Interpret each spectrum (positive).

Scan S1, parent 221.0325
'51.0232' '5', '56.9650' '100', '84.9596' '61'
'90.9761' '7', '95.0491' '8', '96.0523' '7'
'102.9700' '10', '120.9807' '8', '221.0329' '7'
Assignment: Reads as inorganic or metal-containing ion. tR 242 s.

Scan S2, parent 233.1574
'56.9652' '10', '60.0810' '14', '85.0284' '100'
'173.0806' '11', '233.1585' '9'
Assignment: Composition C11H22NO4+; not identified further. The selected precursor is its M+1 isotope peak. tR 242 s.

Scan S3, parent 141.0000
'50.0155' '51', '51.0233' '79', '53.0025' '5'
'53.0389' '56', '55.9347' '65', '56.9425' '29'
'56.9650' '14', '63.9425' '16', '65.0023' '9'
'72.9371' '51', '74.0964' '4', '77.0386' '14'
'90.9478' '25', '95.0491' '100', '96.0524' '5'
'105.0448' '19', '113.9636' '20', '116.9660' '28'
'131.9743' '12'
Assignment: Composition C6H5O2S+; not identified further. Some main peaks are unassigned, so the spectrum may be mixed. tR 242 s.

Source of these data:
Organism: Homo sapiens
MS platform: Q Exactive
Material: plasma
Clinical group: first episode psychosis
Study: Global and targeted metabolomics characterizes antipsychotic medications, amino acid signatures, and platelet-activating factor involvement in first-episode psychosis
